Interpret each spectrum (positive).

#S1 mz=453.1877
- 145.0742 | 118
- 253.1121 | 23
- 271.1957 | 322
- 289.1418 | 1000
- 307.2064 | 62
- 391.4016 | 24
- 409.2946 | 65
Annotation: Tentative composition C24H30NaO7+. Estimated probability 0.59. It comes off at 2380 s. Energy setting: 35.
Annotated peaks: 307.2064: C22H27O+; 289.1418: C15H22NaO4+

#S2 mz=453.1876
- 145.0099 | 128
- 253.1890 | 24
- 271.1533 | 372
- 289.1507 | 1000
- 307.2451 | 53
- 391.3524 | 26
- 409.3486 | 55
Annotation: No confident match or formula. It comes off at 2387 s. Energy setting: 35.

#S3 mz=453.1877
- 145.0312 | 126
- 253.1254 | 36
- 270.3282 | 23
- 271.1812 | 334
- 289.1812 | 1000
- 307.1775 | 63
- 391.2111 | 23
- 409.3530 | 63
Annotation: Candidate ion formulas, none certain: C22H33N2O4S2+ (score 0.10, explains 73%). It comes off at 2399 s. Energy setting: 35.

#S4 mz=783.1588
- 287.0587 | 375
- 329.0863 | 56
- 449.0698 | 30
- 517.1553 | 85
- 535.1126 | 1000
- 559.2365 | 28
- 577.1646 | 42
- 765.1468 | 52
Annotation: Tentative composition C33H35O22+. Estimated probability 0.52. It comes off at 2419 s. Energy setting: 35.
Annotated peaks: 535.1126: C17H27O19+; 517.1553: C22H29O14+; 329.0863: C14H17O9+
Candidates for C33H35O22 [M]+, with the chance of each: Cyanidin 3-O-dimalonyl-laminaribioside, O=C(O)CC(=O)OCC1OC(OC2C(O)C(COC(=O)CC(=O)O)OC(Oc3cc4c(O)cc(O)cc4[o+]c3-c3ccc(O)c(O)c3)C2O)C(O)C(O)C1O, p=16%; other, p=84%

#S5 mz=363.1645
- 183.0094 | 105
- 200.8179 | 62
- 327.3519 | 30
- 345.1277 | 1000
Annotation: Candidate ion formulas, none certain: C20H25ClFN2O+ (score 0.15, explains 54%). It comes off at 2422 s. Energy setting: 35.

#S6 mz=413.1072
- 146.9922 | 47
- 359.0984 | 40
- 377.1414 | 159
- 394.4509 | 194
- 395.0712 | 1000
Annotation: Candidate ion formulas, none certain: C12H22N4O10P+ (score 0.11, explains 62%). It comes off at 2430 s. Energy setting: 35.

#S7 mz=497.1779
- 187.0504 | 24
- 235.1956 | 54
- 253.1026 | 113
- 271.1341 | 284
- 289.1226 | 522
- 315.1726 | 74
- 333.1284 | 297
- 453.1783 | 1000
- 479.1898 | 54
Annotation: Unknown. It comes off at 2445 s. Energy setting: 35.

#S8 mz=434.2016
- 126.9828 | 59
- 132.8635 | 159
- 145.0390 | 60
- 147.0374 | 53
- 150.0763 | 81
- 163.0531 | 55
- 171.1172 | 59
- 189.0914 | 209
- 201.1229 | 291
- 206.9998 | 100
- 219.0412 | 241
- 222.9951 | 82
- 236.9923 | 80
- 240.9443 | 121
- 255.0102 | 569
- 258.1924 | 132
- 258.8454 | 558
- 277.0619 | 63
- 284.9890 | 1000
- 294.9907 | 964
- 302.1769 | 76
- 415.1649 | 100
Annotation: Small ions: 171.1172 C13H15+, 150.0763 C5H12NO4+. It comes off at 2449 s. Energy setting: 35.

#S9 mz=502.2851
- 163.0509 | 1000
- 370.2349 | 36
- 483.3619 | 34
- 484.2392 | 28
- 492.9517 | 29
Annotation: Not annotated. It comes off at 2457 s. Energy setting: 35.

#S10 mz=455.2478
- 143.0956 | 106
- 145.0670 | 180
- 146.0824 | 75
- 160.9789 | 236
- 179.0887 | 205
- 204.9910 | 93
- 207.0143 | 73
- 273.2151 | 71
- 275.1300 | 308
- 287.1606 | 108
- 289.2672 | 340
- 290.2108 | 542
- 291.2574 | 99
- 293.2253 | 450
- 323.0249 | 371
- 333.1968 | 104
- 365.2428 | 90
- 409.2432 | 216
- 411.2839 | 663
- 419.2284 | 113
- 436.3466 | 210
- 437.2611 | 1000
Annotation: Mass differences fit 2 H2O to 419.2284, CH2O2 to 409.2432. It comes off at 2465 s. Energy setting: 35.

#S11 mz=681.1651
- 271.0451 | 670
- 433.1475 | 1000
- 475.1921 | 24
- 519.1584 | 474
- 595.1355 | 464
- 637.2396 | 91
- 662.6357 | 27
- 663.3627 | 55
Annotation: Candidate ion formulas, none certain: C24H34N4O17P+ (score 0.22, explains 83%). It comes off at 2487 s. Energy setting: 35.

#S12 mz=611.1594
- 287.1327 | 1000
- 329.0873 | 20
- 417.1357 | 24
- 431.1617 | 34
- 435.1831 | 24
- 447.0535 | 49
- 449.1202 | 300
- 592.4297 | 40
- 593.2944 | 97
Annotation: Tentative composition C27H31O16+. This scan alone may not settle the call. It comes off at 2489 s. Energy setting: 35.

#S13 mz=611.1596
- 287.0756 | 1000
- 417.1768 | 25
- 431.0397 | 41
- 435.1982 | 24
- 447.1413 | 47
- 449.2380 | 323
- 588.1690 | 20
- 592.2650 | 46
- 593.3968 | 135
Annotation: Tentative composition C27H31O16+. Estimated probability 0.53. It comes off at 2491 s. Energy setting: 35.
Annotated peaks: 287.0756: C12H15O8+

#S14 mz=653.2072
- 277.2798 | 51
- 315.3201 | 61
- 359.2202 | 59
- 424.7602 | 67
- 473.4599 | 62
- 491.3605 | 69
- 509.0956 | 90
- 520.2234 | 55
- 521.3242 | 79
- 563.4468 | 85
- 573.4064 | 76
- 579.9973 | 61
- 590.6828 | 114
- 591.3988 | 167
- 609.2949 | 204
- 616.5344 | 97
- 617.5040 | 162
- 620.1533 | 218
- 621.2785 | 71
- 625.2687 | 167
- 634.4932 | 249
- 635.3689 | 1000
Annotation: Tentative composition C30H37O16+. Much of the strong signal is not assigned to this ion. It comes off at 2505 s. Energy setting: 35.

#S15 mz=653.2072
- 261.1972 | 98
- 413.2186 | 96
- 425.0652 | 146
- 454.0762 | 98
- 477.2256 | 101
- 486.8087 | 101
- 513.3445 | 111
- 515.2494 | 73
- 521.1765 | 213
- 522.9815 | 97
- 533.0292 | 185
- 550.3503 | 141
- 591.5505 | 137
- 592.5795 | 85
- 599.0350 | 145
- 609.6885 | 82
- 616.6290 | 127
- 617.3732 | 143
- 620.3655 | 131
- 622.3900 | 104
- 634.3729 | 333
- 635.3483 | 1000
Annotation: Tentative composition C30H37O16+. Much of the strong signal is not assigned to this ion. It comes off at 2516 s. Energy setting: 35.

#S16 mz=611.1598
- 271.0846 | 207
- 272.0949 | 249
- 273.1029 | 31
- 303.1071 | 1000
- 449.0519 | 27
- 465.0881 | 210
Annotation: Tentative composition C27H31O16+. This scan alone may not settle the call. Estimated probability 0.77. It comes off at 2524 s. Energy setting: 35.
Annotated peaks: 465.0881: C17H21O15+; 303.1071: C13H19O8+

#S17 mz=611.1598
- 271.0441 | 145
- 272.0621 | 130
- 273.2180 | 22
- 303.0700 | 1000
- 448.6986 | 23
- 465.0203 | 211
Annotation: Tentative composition C27H31O16+. This scan alone may not settle the call. Estimated probability 0.82. It comes off at 2526 s. Energy setting: 35.
Annotated peaks: 303.0700: C12H15O9+; 271.0441: C11H11O8+

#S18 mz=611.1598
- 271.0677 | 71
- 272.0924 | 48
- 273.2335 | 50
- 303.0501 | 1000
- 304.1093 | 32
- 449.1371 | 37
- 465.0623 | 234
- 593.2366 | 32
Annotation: Tentative composition C27H31O16+. This scan alone may not settle the call. Estimated probability 0.77. It comes off at 2527 s. Energy setting: 35.
Annotated peaks: 303.0501: C15H11O7+

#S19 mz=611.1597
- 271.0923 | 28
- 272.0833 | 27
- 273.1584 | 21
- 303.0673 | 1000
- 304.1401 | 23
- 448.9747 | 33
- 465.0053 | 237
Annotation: Tentative composition C27H31O16+. This scan alone may not settle the call. It comes off at 2528 s. Energy setting: 35.

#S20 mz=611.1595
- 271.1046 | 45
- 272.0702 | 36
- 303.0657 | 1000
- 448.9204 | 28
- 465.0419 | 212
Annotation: Tentative composition C27H31O16+. This scan alone may not settle the call. Estimated probability 0.77. It comes off at 2529 s. Energy setting: 35.
Annotated peaks: 303.0657: C19H11O4+

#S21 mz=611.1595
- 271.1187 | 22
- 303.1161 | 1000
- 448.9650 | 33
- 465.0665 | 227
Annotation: Tentative composition C27H31O16+. Estimated probability 0.78. It comes off at 2530 s. Energy setting: 35.
Annotated peaks: 465.0665: C20H17O13+; 303.1161: C24H15+

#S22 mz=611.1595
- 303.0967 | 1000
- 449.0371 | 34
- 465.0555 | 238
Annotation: Tentative composition C27H31O16+. This scan alone may not settle the call. Much of the strong signal is not assigned to this ion. It comes off at 2531 s. Energy setting: 35.

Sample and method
Listed for the study as a whole: Petroselinum crispum, blank sample
Acquired on: LTQ-FT (Thermo Fisher Scientific)
Run details: treatment: cultivation shelf grown, 15N labeled; tissue: shoot; cultivar: Paramount
Title: LC-MS analysis of parsley
